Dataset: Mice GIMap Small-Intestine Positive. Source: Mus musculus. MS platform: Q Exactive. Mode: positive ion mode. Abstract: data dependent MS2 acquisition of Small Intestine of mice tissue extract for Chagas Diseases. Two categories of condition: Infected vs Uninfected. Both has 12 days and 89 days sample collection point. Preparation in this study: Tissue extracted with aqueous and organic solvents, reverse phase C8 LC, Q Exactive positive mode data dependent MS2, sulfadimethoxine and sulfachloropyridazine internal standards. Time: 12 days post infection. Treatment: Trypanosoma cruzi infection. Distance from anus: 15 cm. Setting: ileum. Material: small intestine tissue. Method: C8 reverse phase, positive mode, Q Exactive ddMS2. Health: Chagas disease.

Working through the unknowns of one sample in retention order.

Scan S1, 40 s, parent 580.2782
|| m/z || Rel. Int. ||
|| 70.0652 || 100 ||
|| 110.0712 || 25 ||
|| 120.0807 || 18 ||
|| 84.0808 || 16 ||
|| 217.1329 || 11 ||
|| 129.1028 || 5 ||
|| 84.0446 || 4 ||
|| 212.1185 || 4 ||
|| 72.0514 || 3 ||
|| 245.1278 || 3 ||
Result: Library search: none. Formula: undetermined. Fragments with one fitting formula: 120.0807 C8H10N+, 110.0712 C5H8N3+, 84.0808 C5H10N+, 70.0652 C4H8N+. Commonly read as 120.0807 (phenylalanine immonium), 110.0712 (histidine immonium), 84.0808 (lysine or pipecolate immonium), though other structures fit.

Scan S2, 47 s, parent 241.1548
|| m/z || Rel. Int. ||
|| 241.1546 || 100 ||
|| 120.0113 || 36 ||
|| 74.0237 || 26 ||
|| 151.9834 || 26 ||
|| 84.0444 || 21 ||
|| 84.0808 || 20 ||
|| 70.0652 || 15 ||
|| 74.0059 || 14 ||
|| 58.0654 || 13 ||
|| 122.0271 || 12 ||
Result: Best ion formula, uncertain: C12H21N2O3+. This spectrum alone may not be enough to confirm it. Estimated probability 0.72.
Peak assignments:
- 58.0654 C3H8N+
- 70.0652 C4H8N+
- 74.0237 C2H4NO2+
- 84.0444 C4H6NO+
- 84.0808 C5H10N+
- 241.1546 precursor

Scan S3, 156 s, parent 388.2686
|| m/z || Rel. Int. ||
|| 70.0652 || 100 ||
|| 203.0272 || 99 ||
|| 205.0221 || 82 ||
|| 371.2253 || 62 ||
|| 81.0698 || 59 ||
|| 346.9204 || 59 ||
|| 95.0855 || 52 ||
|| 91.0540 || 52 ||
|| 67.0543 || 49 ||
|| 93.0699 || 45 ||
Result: Best ion formula, uncertain: C20H38NO6+. This ion alone may not settle the call. Estimated probability 0.65.
Peak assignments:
- 67.0543 C5H7+
- 70.0652 C4H8N+
- 81.0698 C6H9+
- 91.0540 C7H7+
- 93.0699 C7H9+
- 95.0855 C7H11+

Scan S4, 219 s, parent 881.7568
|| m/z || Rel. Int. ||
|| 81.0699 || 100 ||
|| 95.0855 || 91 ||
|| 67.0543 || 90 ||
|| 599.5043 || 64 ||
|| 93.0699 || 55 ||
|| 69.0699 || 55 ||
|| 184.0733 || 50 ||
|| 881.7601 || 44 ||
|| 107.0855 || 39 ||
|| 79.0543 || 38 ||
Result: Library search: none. Formula: undetermined. Fragments with one fitting formula: 107.0855 C8H11+, 95.0855 C7H11+, 93.0699 C7H9+, 81.0699 C6H9+, 79.0543 C6H7+, 69.0699 C5H9+, 67.0543 C5H7+.

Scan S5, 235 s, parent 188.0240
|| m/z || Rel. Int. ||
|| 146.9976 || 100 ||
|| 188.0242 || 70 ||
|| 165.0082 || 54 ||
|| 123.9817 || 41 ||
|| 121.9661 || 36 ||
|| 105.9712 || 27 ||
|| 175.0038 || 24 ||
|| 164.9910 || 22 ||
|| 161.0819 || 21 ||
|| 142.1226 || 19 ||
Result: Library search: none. Formula: undetermined.

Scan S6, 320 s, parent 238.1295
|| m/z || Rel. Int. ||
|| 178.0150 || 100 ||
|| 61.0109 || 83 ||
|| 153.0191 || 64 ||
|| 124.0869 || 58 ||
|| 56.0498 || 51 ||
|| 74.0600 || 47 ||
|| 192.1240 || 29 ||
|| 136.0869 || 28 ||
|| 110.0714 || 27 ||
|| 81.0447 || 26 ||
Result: Best ion formula, uncertain: C10H16N5O2+. This ion alone may not settle the call. Estimated probability 0.75.
Peak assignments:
- 56.0498 C3H6N+
- 74.0600 C3H8NO+
- 81.0447 C4H5N2+
- 110.0714 C5H8N3+
- 124.0869 C6H10N3+
- 136.0869 C7H10N3+
- 192.1240 C9H14N5+ (loss of CH2O2)

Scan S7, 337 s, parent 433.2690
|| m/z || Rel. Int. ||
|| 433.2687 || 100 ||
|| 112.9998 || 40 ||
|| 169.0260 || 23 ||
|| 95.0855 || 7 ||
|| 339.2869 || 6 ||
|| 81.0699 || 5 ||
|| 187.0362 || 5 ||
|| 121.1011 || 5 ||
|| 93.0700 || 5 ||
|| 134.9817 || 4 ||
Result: Likely formula C22H41O6P ([M+H]+, ion C22H42O6P+). Estimated probability 0.84.
Structure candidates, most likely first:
- CCCCCCCCC=CCCCCCCCC(=O)OCC1COP(=O)(OC)O1 as [M+H]+ (0.26)
- CCCCCC=CCC=CCCCCCCC=COCC(O)COP(=O)(O)OC as [M+H]+ (in silico) (0.09)
- CCCCCCCCC=CCCCCCCCC(=O)OCC(O)COP(=O)(O)OC as [M+H-H2O]+ (0.03)
- not listed (0.62)
Peak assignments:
- 81.0699 C6H9+
- 93.0700 C7H9+
- 95.0855 C7H11+
- 112.9998 CH6O4P+
- 121.1011 C9H13+
- 169.0260 C4H10O5P+
- 187.0362 C4H12O6P+
- 433.2687 precursor

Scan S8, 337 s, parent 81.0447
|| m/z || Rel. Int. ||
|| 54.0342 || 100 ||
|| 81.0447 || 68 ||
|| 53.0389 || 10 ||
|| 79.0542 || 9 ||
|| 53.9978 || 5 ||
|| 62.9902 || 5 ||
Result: Likely formula C4H4N2 ([M+H]+, ion C4H5N2+). Estimated probability 0.75.
Structure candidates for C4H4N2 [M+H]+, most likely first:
- Pyrazine, c1cnccn1 (0.15)
- Pyrimidine, c1cncnc1 (0.15)
- Pyridazine, c1ccnnc1 (0.05)
- not listed (0.65)
Peak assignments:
- 54.0342 C3H4N+ (loss of HCN)
- 81.0447 precursor
